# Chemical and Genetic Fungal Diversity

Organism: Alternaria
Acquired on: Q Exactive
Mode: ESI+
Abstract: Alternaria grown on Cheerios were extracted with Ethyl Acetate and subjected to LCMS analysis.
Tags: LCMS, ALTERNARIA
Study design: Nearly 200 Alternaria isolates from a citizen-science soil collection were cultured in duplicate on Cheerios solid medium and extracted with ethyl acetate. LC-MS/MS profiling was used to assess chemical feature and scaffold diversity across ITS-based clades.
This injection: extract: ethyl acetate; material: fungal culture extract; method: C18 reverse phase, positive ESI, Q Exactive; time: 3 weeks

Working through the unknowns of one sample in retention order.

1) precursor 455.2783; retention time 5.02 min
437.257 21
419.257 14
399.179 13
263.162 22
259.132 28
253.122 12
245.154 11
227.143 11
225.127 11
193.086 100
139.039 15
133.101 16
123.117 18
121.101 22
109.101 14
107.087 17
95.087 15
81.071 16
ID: Tentative composition C28H39O5+. (p = 0.83).
Peaks:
  109.101 C8H13+
  123.117 C9H15+
  139.039 C7H7O3+
  193.086 C11H13O3+
  225.127 C16H17O+
  227.143 C16H19O+
  245.154 C16H21O2+
  253.122 C17H17O2+
  259.132 C16H19O3+
  419.257 C28H35O3+ loss of 2 H2O

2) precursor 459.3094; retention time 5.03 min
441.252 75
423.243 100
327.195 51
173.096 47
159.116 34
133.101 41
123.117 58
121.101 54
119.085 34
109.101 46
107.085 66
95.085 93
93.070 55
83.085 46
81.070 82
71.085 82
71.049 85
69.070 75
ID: The ion is C28H43O5+. (p = 1.00).
Peaks:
  69.070 C5H9+
  71.049 C4H7O+
  71.085 C5H11+
  81.070 C6H9+
  83.085 C6H11+
  93.070 C7H9+
  95.085 C7H11+
  107.085 C8H11+
  109.101 C8H13+
  119.085 C9H11+
  123.117 C9H15+
  159.116 C12H15+
  173.096 C12H13O+
  327.195 C21H27O3+

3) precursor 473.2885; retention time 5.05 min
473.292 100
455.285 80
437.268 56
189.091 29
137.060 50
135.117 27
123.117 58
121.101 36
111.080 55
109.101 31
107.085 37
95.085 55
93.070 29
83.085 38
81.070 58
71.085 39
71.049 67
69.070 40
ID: Losses from the precursor: 2 H2O to 437.268. By mass alone: 137.060 C8H9O2+, 135.117 C10H15+, 123.117 C9H15+, 111.080 C7H11O+, 109.101 C8H13+, 107.085 C8H11+, 95.085 C7H11+, 93.070 C7H9+, 83.085 C6H11+, 81.070 C6H9+, 71.085 C5H11+, 71.049 C4H7O+, 69.070 C5H9+. No confident formula. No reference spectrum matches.

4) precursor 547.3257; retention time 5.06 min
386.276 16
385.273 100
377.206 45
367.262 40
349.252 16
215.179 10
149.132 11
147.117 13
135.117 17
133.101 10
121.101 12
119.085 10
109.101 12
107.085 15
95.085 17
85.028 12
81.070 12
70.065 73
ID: Losses from the precursor: C6H10O5 to 385.273, C6H12O6 to 367.262. By mass alone: 149.132 C11H17+, 147.117 C11H15+, 135.117 C10H15+, 119.085 C9H11+, 109.101 C8H13+, 107.085 C8H11+, 95.085 C7H11+, 85.028 C4H5O2+, 81.070 C6H9+, 70.065 C4H8N+. No confident formula. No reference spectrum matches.

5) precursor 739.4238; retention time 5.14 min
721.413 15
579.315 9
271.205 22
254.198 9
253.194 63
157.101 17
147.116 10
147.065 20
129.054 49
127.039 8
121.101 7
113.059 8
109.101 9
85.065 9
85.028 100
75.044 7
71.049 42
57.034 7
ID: Tentatively CC1OC(OC2C(OC3CCC4(C)C(=CCC5C4CCC4(C)C5CC5OC6(CCC(CO)CO6)C(C)C54)C3)OC(CO)C(O)C2O)C(O)C(O)C1O or a related isomer (C39H62O13, [M+H]+). (p = 0.52).
Peaks:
  57.034 C3H5O+
  71.049 C4H7O+
  75.044 C3H7O2+
  85.028 C4H5O2+
  85.065 C5H9O+
  109.101 C8H13+
  113.059 C6H9O2+
  127.039 C6H7O3+
  129.054 C6H9O3+
  147.065 C6H11O4+
  147.116 C11H15+
  157.101 C12H13+
  253.194 C19H25+
  271.205 C19H27O+
  579.315 C31H47O10+
  721.413 C39H61O12+ loss of H2O

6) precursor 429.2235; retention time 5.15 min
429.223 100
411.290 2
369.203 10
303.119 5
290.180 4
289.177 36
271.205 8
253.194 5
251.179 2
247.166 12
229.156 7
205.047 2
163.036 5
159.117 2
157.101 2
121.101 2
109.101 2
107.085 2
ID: Likely formula C23H34O6 ([M+Na]+, ion C23H34NaO6+). (p = 0.87).
Peaks:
  107.085 C8H11+
  109.101 C8H13+
  157.101 C12H13+
  159.117 C12H15+
  163.036 C7H8NaO3+
  205.047 C9H10NaO4+
  229.156 C14H22NaO+
  247.166 C14H24NaO2+
  251.179 C19H23+
  253.194 C19H25+
  271.205 C19H27O+
  289.177 C16H26NaO3+
  303.119 C15H20NaO5+
  369.203 C21H30NaO4+ loss of C2H4O2
  429.223 C23H34NaO6+ precursor

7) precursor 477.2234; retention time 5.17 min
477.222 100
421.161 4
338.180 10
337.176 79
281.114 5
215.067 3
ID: Tentative composition C27H34NaO6+. This ion alone may not settle the call. (p = 0.89).
Peaks:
  281.114 C16H18NaO3+
  337.176 C20H26NaO3+
  421.161 C23H26NaO6+ loss of C4H8
  477.222 C27H34NaO6+ precursor

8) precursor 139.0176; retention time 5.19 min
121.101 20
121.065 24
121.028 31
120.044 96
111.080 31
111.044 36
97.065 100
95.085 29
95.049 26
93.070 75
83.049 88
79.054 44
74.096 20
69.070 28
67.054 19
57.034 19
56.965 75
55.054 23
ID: Reads as calcium adduct ion (CaC4H7N2O+). This scan alone may not settle the call. (p = 0.77)

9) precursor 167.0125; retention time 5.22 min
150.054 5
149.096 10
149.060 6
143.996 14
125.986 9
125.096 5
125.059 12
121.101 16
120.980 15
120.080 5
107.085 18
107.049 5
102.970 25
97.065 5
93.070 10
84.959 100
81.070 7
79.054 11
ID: Reads as calcium adduct ion (CaC5H7N2O2+). This scan alone may not settle the call. (p = 0.84)

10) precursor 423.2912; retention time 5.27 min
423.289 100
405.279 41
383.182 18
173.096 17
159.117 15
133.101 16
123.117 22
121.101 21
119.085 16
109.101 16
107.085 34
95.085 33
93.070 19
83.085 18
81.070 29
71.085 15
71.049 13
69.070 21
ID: By mass alone: 159.117 C12H15+, 123.117 C9H15+, 119.085 C9H11+, 109.101 C8H13+, 107.085 C8H11+, 95.085 C7H11+, 93.070 C7H9+, 83.085 C6H11+, 81.070 C6H9+, 71.085 C5H11+, 71.049 C4H7O+, 69.070 C5H9+. No confident formula. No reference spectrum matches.

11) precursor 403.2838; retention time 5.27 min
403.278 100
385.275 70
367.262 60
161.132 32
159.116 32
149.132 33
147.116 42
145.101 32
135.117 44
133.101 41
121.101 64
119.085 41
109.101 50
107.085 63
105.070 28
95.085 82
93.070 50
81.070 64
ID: Losses from the precursor: H2O to 385.275, 2 H2O to 367.262. By mass alone: 161.132 C12H17+, 159.116 C12H15+, 149.132 C11H17+, 147.116 C11H15+, 145.101 C11H13+, 135.117 C10H15+, 119.085 C9H11+, 109.101 C8H13+, 107.085 C8H11+, 105.070 C8H9+, 95.085 C7H11+, 93.070 C7H9+, 81.070 C6H9+. No confident formula. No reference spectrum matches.

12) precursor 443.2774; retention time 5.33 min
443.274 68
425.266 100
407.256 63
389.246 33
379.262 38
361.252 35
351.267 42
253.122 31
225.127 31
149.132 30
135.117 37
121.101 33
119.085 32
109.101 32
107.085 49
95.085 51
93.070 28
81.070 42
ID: Losses from the precursor: 2 H2O to 407.256, 3 H2O to 389.246, CH2O2 + H2O to 379.262. By mass alone: 149.132 C11H17+, 135.117 C10H15+, 119.085 C9H11+, 109.101 C8H13+, 107.085 C8H11+, 95.085 C7H11+, 93.070 C7H9+, 81.070 C6H9+. No confident formula. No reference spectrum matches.

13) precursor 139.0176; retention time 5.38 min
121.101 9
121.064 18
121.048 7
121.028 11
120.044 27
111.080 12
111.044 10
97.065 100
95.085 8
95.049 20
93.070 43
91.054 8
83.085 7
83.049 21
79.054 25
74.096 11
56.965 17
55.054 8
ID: Reads as calcium adduct ion (CaC4H7N2O+). This scan alone may not settle the call. (p = 0.77)

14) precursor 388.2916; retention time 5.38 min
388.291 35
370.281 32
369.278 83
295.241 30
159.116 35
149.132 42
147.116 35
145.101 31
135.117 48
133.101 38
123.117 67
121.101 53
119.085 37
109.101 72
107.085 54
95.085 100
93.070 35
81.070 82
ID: The ion is C25H39O3+. The selected precursor is its M+1 isotope peak. (p = 0.97)

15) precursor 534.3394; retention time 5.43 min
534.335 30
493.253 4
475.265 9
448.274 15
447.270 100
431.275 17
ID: Tentative formulas, best first: C28H49NNaO7+ 0.10. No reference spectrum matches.

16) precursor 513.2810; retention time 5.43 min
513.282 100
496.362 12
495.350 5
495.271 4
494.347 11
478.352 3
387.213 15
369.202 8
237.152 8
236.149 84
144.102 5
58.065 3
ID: Tentative composition C28H42NaO7+. This scan alone may not settle the call.

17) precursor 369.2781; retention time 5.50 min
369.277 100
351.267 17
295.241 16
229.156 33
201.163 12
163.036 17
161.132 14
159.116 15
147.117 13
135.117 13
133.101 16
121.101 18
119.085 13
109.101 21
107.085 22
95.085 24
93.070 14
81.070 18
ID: The ion is C25H37O2+. (p = 0.98).
Peaks:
  81.070 C6H9+
  93.070 C7H9+
  95.085 C7H11+
  107.085 C8H11+
  109.101 C8H13+
  119.085 C9H11+
  135.117 C10H15+
  147.117 C11H15+
  159.116 C12H15+
  161.132 C12H17+
  201.163 C15H21+
  295.241 C22H31+ loss of C3H6O2
  351.267 C25H35O+ loss of H2O
  369.277 C25H37O2+ precursor

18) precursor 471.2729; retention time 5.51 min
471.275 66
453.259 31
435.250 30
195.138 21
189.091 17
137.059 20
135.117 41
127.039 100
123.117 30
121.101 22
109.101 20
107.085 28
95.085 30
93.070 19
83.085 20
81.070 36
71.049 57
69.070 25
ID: The ion is C28H39O6+. This scan alone may not settle the call. (p = 0.98).
Peaks:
  69.070 C5H9+
  71.049 C4H7O+
  81.070 C6H9+
  83.085 C6H11+
  93.070 C7H9+
  95.085 C7H11+
  107.085 C8H11+
  109.101 C8H13+
  123.117 C9H15+
  127.039 C6H7O3+
  135.117 C10H15+
  137.059 C8H9O2+
  189.091 C12H13O2+
  195.138 C12H19O2+
  471.275 C28H39O6+ precursor

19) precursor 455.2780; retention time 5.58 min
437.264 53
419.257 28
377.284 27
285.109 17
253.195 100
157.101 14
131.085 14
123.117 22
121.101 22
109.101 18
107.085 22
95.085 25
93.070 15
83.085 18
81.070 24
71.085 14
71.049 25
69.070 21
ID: Tentative composition C28H39O5+. (p = 0.78).
Peaks:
  69.070 C5H9+
  71.049 C4H7O+
  71.085 C5H11+
  81.070 C6H9+
  83.085 C6H11+
  93.070 C7H9+
  95.085 C7H11+
  107.085 C8H11+
  109.101 C8H13+
  123.117 C9H15+
  131.085 C10H11+
  157.101 C12H13+
  253.195 C19H25+
  377.284 C27H37O+ loss of CH2O4
  419.257 C28H35O3+ loss of 2 H2O

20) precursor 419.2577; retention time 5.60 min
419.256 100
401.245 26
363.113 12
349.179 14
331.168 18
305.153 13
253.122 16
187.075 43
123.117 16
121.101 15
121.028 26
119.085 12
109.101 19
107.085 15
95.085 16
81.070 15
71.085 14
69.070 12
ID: Tentative composition C28H35O3+. This scan alone may not settle the call. (p = 0.87).
Peaks:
  69.070 C5H9+
  71.085 C5H11+
  81.070 C6H9+
  95.085 C7H11+
  107.085 C8H11+
  109.101 C8H13+
  119.085 C9H11+
  121.028 C7H5O2+
  123.117 C9H15+
  187.075 C12H11O2+
  253.122 C17H17O2+
  305.153 C21H21O2+
  331.168 C23H23O2+ loss of C5H12O
  349.179 C23H25O3+ loss of C5H10
  419.256 C28H35O3+ precursor

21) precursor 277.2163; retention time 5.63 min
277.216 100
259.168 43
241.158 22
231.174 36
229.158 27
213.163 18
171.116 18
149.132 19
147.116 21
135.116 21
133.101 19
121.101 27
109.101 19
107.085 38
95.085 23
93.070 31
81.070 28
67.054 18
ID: The ion is C18H29O2+. (p = 1.00).
Peaks:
  67.054 C5H7+
  81.070 C6H9+
  93.070 C7H9+
  95.085 C7H11+
  107.085 C8H11+
  109.101 C8H13+
  135.116 C10H15+
  147.116 C11H15+
  149.132 C11H17+
  213.163 C16H21+ loss of C2H8O2
  229.158 C16H21O+ loss of C2H8O
  231.174 C16H23O+ loss of C2H6O
  277.216 C18H29O2+ precursor

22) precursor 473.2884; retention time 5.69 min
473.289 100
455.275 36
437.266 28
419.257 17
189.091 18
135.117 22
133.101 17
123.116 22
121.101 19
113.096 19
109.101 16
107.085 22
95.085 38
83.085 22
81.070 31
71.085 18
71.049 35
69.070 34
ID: Losses from the precursor: 2 H2O to 437.266, 3 H2O to 419.257. By mass alone: 135.117 C10H15+, 123.116 C9H15+, 113.096 C7H13O+, 109.101 C8H13+, 107.085 C8H11+, 95.085 C7H11+, 83.085 C6H11+, 81.070 C6H9+, 71.085 C5H11+, 71.049 C4H7O+, 69.070 C5H9+. No confident formula. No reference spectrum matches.

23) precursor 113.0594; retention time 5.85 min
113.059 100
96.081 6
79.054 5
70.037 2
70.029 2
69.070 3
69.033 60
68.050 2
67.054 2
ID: Tentatively (Hydroxyethyl)methacrylate, C=C(C)C(=O)OCCO (C6H10O3, [M+H-H2O]+). (p = 0.67).
Peaks:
  67.054 C5H7+ loss of CH2O2
  69.033 C4H5O+ loss of C2H4O
  69.070 C5H9+ loss of CO2
  113.059 C6H9O2+ precursor
Candidates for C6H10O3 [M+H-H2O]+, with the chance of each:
  (Hydroxyethyl)methacrylate, C=C(C)C(=O)OCCO (0.67)
  other (0.33)

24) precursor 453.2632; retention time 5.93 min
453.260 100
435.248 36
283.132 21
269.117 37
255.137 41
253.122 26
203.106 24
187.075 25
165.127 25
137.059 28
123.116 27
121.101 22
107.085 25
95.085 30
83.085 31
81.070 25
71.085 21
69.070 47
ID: Tentative formulas, best first: C28H37O5+ 0.77. Assuming C28H37O5+: assigned ions: 283.132 C18H19O3+, 269.117 C17H17O3+, 255.137 C17H19O2+, 253.122 C17H17O2+, 203.106 C13H15O2+, 187.075 C12H11O2+, 165.127 C11H17O+, 137.059 C8H9O2+, 123.116 C9H15+, 107.085 C8H11+, 95.085 C7H11+, 83.085 C6H11+, 81.070 C6H9+, 71.085 C5H11+, 69.070 C5H9+. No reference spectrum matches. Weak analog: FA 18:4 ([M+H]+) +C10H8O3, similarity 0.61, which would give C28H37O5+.

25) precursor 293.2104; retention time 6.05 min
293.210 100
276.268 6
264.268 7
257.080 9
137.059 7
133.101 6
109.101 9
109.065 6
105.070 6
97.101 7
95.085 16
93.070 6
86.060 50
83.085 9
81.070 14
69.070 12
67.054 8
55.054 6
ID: The ion is C18H29O3+. (p = 0.99).
Peaks:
  55.054 C4H7+
  67.054 C5H7+
  69.070 C5H9+
  81.070 C6H9+
  83.085 C6H11+
  93.070 C7H9+
  95.085 C7H11+
  97.101 C7H13+
  105.070 C8H9+
  109.065 C7H9O+
  109.101 C8H13+
  137.059 C8H9O2+
  293.210 C18H29O3+ precursor
